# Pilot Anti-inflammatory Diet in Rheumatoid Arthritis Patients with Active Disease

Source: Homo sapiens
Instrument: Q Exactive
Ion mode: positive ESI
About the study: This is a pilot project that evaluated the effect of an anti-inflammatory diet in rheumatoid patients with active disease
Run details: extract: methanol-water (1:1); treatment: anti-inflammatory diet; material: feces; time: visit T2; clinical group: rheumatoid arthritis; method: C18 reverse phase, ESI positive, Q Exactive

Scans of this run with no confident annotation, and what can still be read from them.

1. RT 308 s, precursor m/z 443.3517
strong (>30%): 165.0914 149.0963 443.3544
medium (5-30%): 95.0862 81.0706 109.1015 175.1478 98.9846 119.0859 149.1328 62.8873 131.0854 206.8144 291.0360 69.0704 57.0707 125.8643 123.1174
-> Ion formula C29H47O3+; adduct and structure open. Class: Prenol lipids. This scan alone may not settle the call.
Assigned peaks: 57.0707 = C4H9+; 69.0704 = C5H9+; 81.0706 = C6H9+; 95.0862 = C7H11+; 109.1015 = C8H13+; 119.0859 = C9H11+; 123.1174 = C9H15+; 131.0854 = C10H11+; 149.0963 = C10H13O+; 149.1328 = C11H17+; 165.0914 = C10H13O2+; 175.1478 = C13H19+; 443.3544 = C29H47O3+ (precursor)
Ranked candidates: 0.07 CC(=CCCC(C)(O)C=Cc1c(C)c(O)c(C)c(C)c1O)CCC=C(C)CCCC(C)C as [M+H]+; 0.04 13'-carboxy-alpha-tocopherol, Cc1c(C)c2c(c(C)c1O)CCC(C)(CCCC(C)CCCC(C)CCCC(C)C(=O)O)O2 as [M+H-H2O]+; 0.89 none of these

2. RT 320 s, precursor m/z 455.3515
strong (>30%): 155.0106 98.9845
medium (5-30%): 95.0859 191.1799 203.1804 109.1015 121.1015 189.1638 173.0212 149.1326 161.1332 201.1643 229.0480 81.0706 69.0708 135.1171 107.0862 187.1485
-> Ion formula C30H47O3+; adduct and structure open.
Assigned peaks: 69.0708 = C5H9+; 81.0706 = C6H9+; 95.0859 = C7H11+; 107.0862 = C8H11+; 109.1015 = C8H13+; 121.1015 = C9H13+; 135.1171 = C10H15+; 149.1326 = C11H17+; 161.1332 = C12H17+; 187.1485 = C14H19+; 189.1638 = C14H21+; 191.1799 = C14H23+; 201.1643 = C15H21+; 203.1804 = C15H23+

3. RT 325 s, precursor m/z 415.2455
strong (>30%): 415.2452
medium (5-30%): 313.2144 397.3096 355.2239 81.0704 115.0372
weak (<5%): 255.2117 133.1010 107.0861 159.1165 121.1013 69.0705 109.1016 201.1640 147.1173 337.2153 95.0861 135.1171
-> Likely formula C23H36O5 ([M+Na]+, ion C23H36NaO5+).
Assigned peaks: 69.0705 = C5H9+; 81.0704 = C6H9+; 95.0861 = C7H11+; 107.0861 = C8H11+; 109.1016 = C8H13+; 115.0372 = C3H8NaO3+; 121.1013 = C9H13+; 133.1010 = C10H13+; 135.1171 = C10H15+; 147.1173 = C11H15+; 159.1165 = C12H15+; 201.1640 = C15H21+; 255.2117 = C19H27+ (C4H9NaO5 lost); 313.2144 = C19H30NaO2+ (C4H6O3 lost); 337.2153 = C21H30NaO2+ (C2H6O3 lost); 355.2239 = C21H32NaO3+ (C2H4O2 lost); 415.2452 = C23H36NaO5+ (precursor)

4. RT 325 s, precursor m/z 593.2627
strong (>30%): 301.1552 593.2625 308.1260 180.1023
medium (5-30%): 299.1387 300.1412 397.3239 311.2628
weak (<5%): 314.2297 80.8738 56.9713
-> Tentative composition C34H38N2NaO6+.
Assigned peaks: 180.1023 = C10H14NO2+; 299.1387 = C17H19N2O3+; 301.1552 = C17H21N2O3+; 308.1260 = C17H19NNaO3+; 593.2625 = C34H38N2NaO6+ (precursor)

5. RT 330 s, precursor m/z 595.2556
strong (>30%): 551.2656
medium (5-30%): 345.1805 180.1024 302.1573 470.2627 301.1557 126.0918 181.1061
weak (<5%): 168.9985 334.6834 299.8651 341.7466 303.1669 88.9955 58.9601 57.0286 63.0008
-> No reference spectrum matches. Formula: undetermined. Losses from the precursor: CO2 to 551.2656. Small ions: 126.0918 C7H12NO+.

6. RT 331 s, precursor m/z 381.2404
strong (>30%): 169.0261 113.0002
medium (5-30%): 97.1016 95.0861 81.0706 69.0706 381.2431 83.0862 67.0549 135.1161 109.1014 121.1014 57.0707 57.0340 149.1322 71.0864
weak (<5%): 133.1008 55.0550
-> Tentative composition C23H34NaO3+. Another ion of the same compound would help confirm this.
Assigned peaks: 55.0550 = C4H7+; 57.0340 = C3H5O+; 57.0707 = C4H9+; 67.0549 = C5H7+; 69.0706 = C5H9+; 71.0864 = C5H11+; 81.0706 = C6H9+; 83.0862 = C6H11+; 95.0861 = C7H11+; 97.1016 = C7H13+; 109.1014 = C8H13+; 121.1014 = C9H13+; 133.1008 = C10H13+; 149.1322 = C11H17+; 169.0261 = C9H6NaO2+; 381.2431 = C23H34NaO3+ (precursor)

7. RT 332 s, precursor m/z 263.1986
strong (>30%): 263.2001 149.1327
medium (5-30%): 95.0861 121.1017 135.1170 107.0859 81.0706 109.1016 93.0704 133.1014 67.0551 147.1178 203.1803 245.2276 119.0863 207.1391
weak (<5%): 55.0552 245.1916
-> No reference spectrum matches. Formula: undetermined. Small ions: 109.1016 C8H13+, 95.0861 C7H11+, 81.0706 C6H9+.

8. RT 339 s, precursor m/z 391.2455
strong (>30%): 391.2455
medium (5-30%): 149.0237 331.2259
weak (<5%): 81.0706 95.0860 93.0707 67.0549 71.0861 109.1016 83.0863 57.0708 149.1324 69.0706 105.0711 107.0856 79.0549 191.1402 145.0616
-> Likely formula C21H36O5 ([M+Na]+, ion C21H36NaO5+). This scan alone may not settle the call.
Assigned peaks: 57.0708 = C4H9+; 67.0549 = C5H7+; 69.0706 = C5H9+; 71.0861 = C5H11+; 79.0549 = C6H7+; 81.0706 = C6H9+; 83.0863 = C6H11+; 93.0707 = C7H9+; 95.0860 = C7H11+; 105.0711 = C8H9+; 107.0856 = C8H11+; 109.1016 = C8H13+; 149.0237 = C8H5O3+; 149.1324 = C11H17+; 191.1402 = C11H20NaO+; 331.2259 = C19H32NaO3+ (C2H4O2 lost); 391.2455 = C21H36NaO5+ (precursor)
Ranked candidates for C21H36O5 [M+Na]+: 0.08 [(2R,4R)-2-acetyloxy-1-hydroxyheptadec-16-yn-4-yl] acetate, C#CCCCCCCCCCCCC(CC(CO)OC(C)=O)OC(C)=O; 0.05 1,2r-diacetoxy-4r-hydroxy-n-heptadeca-16-yne, C#CCCCCCCCCCCCC(O)CC(COC(C)=O)OC(C)=O; 0.87 none of these

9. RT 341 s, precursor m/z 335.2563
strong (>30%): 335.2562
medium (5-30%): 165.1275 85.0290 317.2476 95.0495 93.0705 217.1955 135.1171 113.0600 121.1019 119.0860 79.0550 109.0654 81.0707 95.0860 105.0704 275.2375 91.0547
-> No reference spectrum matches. Formula: undetermined. Losses from the precursor: H2O to 317.2476. Small ions: 165.1275 C11H17O+, 135.1171 C10H15+, 121.1019 C9H13+, 119.0860 C9H11+, 113.0600 C6H9O2+, 109.0654 C7H9O+, 105.0704 C8H9+, 95.0860 C7H11+, 95.0495 C6H7O+, 93.0705 C7H9+, 91.0547 C7H7+, 85.0290 C4H5O2+.

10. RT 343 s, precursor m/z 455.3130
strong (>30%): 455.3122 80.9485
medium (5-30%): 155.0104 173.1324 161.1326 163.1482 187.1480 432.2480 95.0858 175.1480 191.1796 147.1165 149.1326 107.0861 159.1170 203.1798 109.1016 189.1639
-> Likely formula C27H44O4 ([M+Na]+, ion C27H44NaO4+). Another ion of the same compound would help confirm this.
Assigned peaks: 95.0858 = C7H11+; 107.0861 = C8H11+; 109.1016 = C8H13+; 147.1165 = C11H15+; 149.1326 = C11H17+; 159.1170 = C12H15+; 161.1326 = C12H17+; 163.1482 = C12H19+; 173.1324 = C13H17+; 175.1480 = C13H19+; 187.1480 = C14H19+; 189.1639 = C14H21+; 191.1796 = C14H23+; 203.1798 = C15H23+; 455.3122 = C27H44NaO4+ (precursor)

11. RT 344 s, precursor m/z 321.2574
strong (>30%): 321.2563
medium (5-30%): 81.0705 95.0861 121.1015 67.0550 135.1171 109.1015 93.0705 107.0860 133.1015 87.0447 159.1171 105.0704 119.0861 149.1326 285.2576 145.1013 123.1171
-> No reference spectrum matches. Ranked ion formulas (unconfirmed): C24H33+ 0.74. Under C24H33+: fragment formulas: 159.1171 C12H15+, 149.1326 C11H17+, 145.1013 C11H13+, 135.1171 C10H15+, 133.1015 C10H13+, 123.1171 C9H15+, 121.1015 C9H13+, 119.0861 C9H11+, 109.1015 C8H13+, 107.0860 C8H11+, 105.0704 C8H9+, 95.0861 C7H11+, 93.0705 C7H9+, 81.0705 C6H9+, 67.0550 C5H7+.

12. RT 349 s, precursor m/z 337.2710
strong (>30%): 337.2715
medium (5-30%): 113.0601 85.0291 219.2109 81.0706 135.1170 121.1015 95.0862 67.0550 109.1015 93.0705 107.0860
weak (<5%): 123.1172 83.0862 149.1331 87.0447 133.1013 319.2628
-> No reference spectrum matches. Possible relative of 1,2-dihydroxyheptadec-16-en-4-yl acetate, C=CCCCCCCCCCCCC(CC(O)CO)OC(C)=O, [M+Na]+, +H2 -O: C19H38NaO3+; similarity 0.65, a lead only. Ranked ion formulas (unconfirmed): C19H38NaO3+ 0.16. Small ions: 135.1170 C10H15+, 133.1013 C10H13+, 123.1172 C9H15+, 121.1015 C9H13+, 113.0601 C6H9O2+, 109.1015 C8H13+, 107.0860 C8H11+, 95.0862 C7H11+, 93.0705 C7H9+, 87.0447 C4H7O2+, 85.0291 C4H5O2+, 83.0862 C6H11+, 81.0706 C6H9+.

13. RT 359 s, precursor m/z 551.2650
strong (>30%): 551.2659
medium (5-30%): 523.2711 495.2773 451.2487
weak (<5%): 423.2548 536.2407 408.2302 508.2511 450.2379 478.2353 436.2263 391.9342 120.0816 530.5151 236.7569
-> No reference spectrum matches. Ranked ion formulas (unconfirmed): C27H44NaO8S+ 0.16. Losses from the precursor: CO to 523.2711.

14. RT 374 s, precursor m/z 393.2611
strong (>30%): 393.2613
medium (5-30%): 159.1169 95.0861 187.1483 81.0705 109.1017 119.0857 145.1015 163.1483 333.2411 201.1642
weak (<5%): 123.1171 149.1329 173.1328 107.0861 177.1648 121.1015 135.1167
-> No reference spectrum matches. Ranked ion formulas (unconfirmed): C27H37S+ 0.13; C21H38NaO5+ 0.12. Losses from the precursor: C2H4O2 to 333.2411. Small ions: 173.1328 C13H17+, 163.1483 C12H19+, 159.1169 C12H15+, 149.1329 C11H17+, 145.1015 C11H13+, 135.1167 C10H15+, 123.1171 C9H15+, 121.1015 C9H13+, 119.0857 C9H11+, 109.1017 C8H13+, 107.0861 C8H11+, 95.0861 C7H11+, 81.0705 C6H9+.

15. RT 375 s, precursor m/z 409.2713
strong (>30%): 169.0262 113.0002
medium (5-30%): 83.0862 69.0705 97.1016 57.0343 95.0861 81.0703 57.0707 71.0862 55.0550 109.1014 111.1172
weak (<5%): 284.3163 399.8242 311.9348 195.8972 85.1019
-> Likely formula C20H41O6P ([M+H]+, ion C20H42O6P+).
Assigned peaks: 55.0550 = C4H7+; 57.0343 = C3H5O+; 57.0707 = C4H9+; 69.0705 = C5H9+; 71.0862 = C5H11+; 81.0703 = C6H9+; 83.0862 = C6H11+; 95.0861 = C7H11+; 97.1016 = C7H13+; 109.1014 = C8H13+; 111.1172 = C8H15+; 113.0002 = CH6O4P+; 169.0262 = C4H10O5P+
Ranked candidates for C20H41O6P [M+H]+: 0.19 CCCCCCCCCCCCCCCC1OCC(COP(=O)(O)OC)O1 (in silico); 0.81 none of these

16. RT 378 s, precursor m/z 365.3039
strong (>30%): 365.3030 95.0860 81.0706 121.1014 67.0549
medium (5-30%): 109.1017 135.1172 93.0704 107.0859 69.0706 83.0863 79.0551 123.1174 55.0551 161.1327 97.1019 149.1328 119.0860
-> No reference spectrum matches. Ranked ion formulas (unconfirmed): C23H41O3+ 0.46. Small ions: 161.1327 C12H17+, 149.1328 C11H17+, 135.1172 C10H15+, 123.1174 C9H15+, 121.1014 C9H13+, 119.0860 C9H11+, 109.1017 C8H13+, 107.0859 C8H11+, 97.1019 C7H13+, 95.0860 C7H11+, 93.0704 C7H9+, 83.0863 C6H11+, 81.0706 C6H9+, 69.0706 C5H9+, 67.0549 C5H7+.

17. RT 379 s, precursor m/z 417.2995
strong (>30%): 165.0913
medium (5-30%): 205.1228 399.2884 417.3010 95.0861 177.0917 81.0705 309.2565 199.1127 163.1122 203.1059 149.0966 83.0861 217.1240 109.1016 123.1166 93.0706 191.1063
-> Likely formula C26H40O4 ([M+H]+, ion C26H41O4+). Class: Prenol lipids.
Assigned peaks: 81.0705 = C6H9+; 83.0861 = C6H11+; 93.0706 = C7H9+; 95.0861 = C7H11+; 109.1016 = C8H13+; 123.1166 = C9H15+; 149.0966 = C10H13O+; 163.1122 = C11H15O+; 165.0913 = C10H13O2+; 177.0917 = C11H13O2+; 191.1063 = C12H15O2+; 199.1127 = C14H15O+; 205.1228 = C13H17O2+; 417.3010 = C26H41O4+ (precursor)
Ranked candidates for C26H40O4 [M+H]+: 0.08 CC(=CCCCCC(C)C(=O)O)CCCC1(C)CCc2c(C)c(O)c(C)c(C)c2O1; 0.05 CC(=CCCC(C)CCCC1(C)CCc2c(C)c(O)c(C)c(C)c2O1)CCC(=O)O (in silico); 0.87 none of these

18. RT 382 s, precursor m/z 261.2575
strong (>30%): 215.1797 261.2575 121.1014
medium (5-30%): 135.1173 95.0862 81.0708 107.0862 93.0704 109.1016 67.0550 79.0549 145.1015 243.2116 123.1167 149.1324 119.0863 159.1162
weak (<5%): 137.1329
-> Ion formula C19H33+; adduct and structure open.
Assigned peaks: 67.0550 = C5H7+ (C14H26 lost); 79.0549 = C6H7+ (C13H26 lost); 81.0708 = C6H9+ (C13H24 lost); 93.0704 = C7H9+ (C12H24 lost); 95.0862 = C7H11+ (C12H22 lost); 107.0862 = C8H11+ (C11H22 lost); 109.1016 = C8H13+ (C11H20 lost); 119.0863 = C9H11+ (C10H22 lost); 121.1014 = C9H13+ (C10H20 lost); 123.1167 = C9H15+ (C10H18 lost); 135.1173 = C10H15+ (C9H18 lost); 137.1329 = C10H17+ (C9H16 lost); 149.1324 = C11H17+ (C8H16 lost); 261.2575 = C19H33+ (precursor)

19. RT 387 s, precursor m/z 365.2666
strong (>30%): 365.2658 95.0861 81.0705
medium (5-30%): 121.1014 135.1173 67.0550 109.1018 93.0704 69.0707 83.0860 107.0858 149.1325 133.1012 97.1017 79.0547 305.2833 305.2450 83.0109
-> Likely formula C20H38O4 ([M+Na]+, ion C20H38NaO4+). Class: Fatty Acyls.
Assigned peaks: 67.0550 = C5H7+; 69.0707 = C5H9+; 79.0547 = C6H7+; 81.0705 = C6H9+; 83.0109 = C2H4NaO2+; 83.0860 = C6H11+; 93.0704 = C7H9+; 95.0861 = C7H11+; 97.1017 = C7H13+; 107.0858 = C8H11+; 109.1018 = C8H13+; 121.1014 = C9H13+; 133.1012 = C10H13+; 135.1173 = C10H15+; 149.1325 = C11H17+; 305.2450 = C18H34NaO2+ (C2H4O2 lost); 365.2658 = C20H38NaO4+ (precursor)
Ranked candidates for C20H38O4 [M+Na]+: 0.14 12-acetyloxyoctadecanoic acid, CCCCCCC(CCCCCCCCCCC(=O)O)OC(C)=O; 0.08 9-acetyloxyoctadecanoic acid, CCCCCCCCCC(CCCCCCCC(=O)O)OC(C)=O; 0.05 8-acetyloxyoctadecanoic acid, CCCCCCCCCCC(CCCCCCC(=O)O)OC(C)=O; 0.05 10-acetyloxyoctadecanoic acid, CCCCCCCCC(CCCCCCCCC(=O)O)OC(C)=O; 0.68 none of these

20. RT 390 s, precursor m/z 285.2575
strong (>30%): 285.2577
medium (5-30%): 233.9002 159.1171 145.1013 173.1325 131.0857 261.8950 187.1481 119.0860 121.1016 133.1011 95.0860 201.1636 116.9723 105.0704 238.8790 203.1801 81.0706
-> Ion formula C21H33+; adduct and structure open.
Assigned peaks: 81.0706 = C6H9+; 95.0860 = C7H11+ (C14H22 lost); 105.0704 = C8H9+ (C13H24 lost); 119.0860 = C9H11+ (C12H22 lost); 121.1016 = C9H13+ (C12H20 lost); 131.0857 = C10H11+ (C11H22 lost); 133.1011 = C10H13+ (C11H20 lost); 145.1013 = C11H13+ (C10H20 lost); 159.1171 = C12H15+ (C9H18 lost); 173.1325 = C13H17+ (C8H16 lost); 187.1481 = C14H19+ (C7H14 lost); 201.1636 = C15H21+ (C6H12 lost); 203.1801 = C15H23+ (C6H10 lost); 285.2577 = C21H33+ (precursor)

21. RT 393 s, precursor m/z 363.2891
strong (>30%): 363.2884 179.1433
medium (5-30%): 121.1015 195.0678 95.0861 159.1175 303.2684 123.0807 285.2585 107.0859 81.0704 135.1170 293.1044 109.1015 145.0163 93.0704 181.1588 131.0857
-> Tentative composition C23H39O3+.
Assigned peaks: 81.0704 = C6H9+; 93.0704 = C7H9+; 95.0861 = C7H11+; 107.0859 = C8H11+; 109.1015 = C8H13+; 121.1015 = C9H13+; 123.0807 = C8H11O+; 131.0857 = C10H11+; 135.1170 = C10H15+; 159.1175 = C12H15+; 179.1433 = C12H19O+ (C11H20O2 lost); 181.1588 = C12H21O+ (C11H18O2 lost); 285.2585 = C21H33+ (C2H6O3 lost); 303.2684 = C21H35O+ (C2H4O2 lost); 363.2884 = C23H39O3+ (precursor)

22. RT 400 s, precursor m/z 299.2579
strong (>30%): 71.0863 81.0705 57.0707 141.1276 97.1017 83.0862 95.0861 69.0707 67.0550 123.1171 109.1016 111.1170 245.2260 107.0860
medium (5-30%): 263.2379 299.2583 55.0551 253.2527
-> Likely formula C18H34O3 ([M+H]+, ion C18H35O3+). Class: Fatty Acyls.
Assigned peaks: 55.0551 = C4H7+; 57.0707 = C4H9+; 67.0550 = C5H7+; 69.0707 = C5H9+; 71.0863 = C5H11+; 81.0705 = C6H9+; 83.0862 = C6H11+; 95.0861 = C7H11+; 97.1017 = C7H13+; 107.0860 = C8H11+ (C10H24O3 lost); 109.1016 = C8H13+ (C10H22O3 lost); 111.1170 = C8H15+ (C10H20O3 lost); 123.1171 = C9H15+ (C9H20O3 lost); 141.1276 = C9H17O+ (C9H18O2 lost); 245.2260 = C18H29+ (3 H2O lost); 253.2527 = C17H33O+ (CH2O2 lost); 263.2379 = C18H31O+ (2 H2O lost); 299.2583 = C18H35O3+ (precursor)
Ranked candidates for C18H34O3 [M+H]+: 0.30 9-Oxooctadecanoic acid, CCCCCCCCCC(=O)CCCCCCCC(=O)O; 0.05 10-Oxooctadecanoic acid, CCCCCCCCC(=O)CCCCCCCCC(=O)O; 0.04 FA 18:1+1O, CCCCCCCCC1OC1CCCCCCCC(=O)O; 0.61 none of these

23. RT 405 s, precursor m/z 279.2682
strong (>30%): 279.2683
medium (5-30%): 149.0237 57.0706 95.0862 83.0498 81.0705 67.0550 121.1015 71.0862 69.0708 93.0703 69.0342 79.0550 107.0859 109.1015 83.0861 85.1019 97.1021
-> Ion formula C19H35O+; adduct and structure open.
Assigned peaks: 57.0706 = C4H9+; 67.0550 = C5H7+; 69.0342 = C4H5O+; 69.0708 = C5H9+; 71.0862 = C5H11+; 79.0550 = C6H7+; 81.0705 = C6H9+ (C13H26O lost); 83.0498 = C5H7O+ (C14H28 lost); 83.0861 = C6H11+ (C13H24O lost); 85.1019 = C6H13+ (C13H22O lost); 93.0703 = C7H9+ (C12H26O lost); 95.0862 = C7H11+ (C12H24O lost); 97.1021 = C7H13+ (C12H22O lost); 107.0859 = C8H11+ (C11H24O lost); 109.1015 = C8H13+ (C11H22O lost); 121.1015 = C9H13+ (C10H22O lost); 279.2683 = C19H35O+ (precursor)
Ranked candidates for C19H34O [M+H]+: 0.07 nonadec-1-yn-4-one, C#CCC(=O)CCCCCCCCCCCCCCC; 0.05 C#CC(O)C=CCCCCCCCCCCCCCC (in silico); 0.88 none of these

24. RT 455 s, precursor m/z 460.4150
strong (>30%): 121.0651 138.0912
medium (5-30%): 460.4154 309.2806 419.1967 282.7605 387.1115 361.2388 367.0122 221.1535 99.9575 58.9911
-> Tentatively N-Docosanoyltyramine, CCCCCCCCCCCCCCCCCCCCCC(=O)NCCc1ccc(O)cc1 or a related isomer (C30H53NO2, [M+H]+).
Assigned peaks: 121.0651 = C8H9O+; 138.0912 = C8H12NO+; 221.1535 = C14H21O2+; 309.2806 = C20H37O2+ (C10H17N lost); 460.4154 = C30H54NO2+ (precursor)
Ranked candidates for C30H53NO2 [M+H]+: 0.44 N-Docosanoyltyramine, CCCCCCCCCCCCCCCCCCCCCC(=O)NCCc1ccc(O)cc1; 0.56 none of these

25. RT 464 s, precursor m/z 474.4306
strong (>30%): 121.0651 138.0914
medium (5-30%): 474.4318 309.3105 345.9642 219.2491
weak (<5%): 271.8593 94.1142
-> Tentatively CCCCCCCCCCCCCCCCCCCCCCC(=O)NCCc1ccc(O)cc1 or a related isomer (C31H55NO2, [M+H]+). This structure is predicted, not taken from a compound database. Class: Phenols.
Assigned peaks: 121.0651 = C8H9O+; 138.0914 = C8H12NO+; 474.4318 = C31H56NO2+ (precursor)
Ranked candidates for C31H55NO2 [M+H]+: 0.51 CCCCCCCCCCCCCCCCCCCCCCC(=O)NCCc1ccc(O)cc1 (in silico); 0.49 none of these
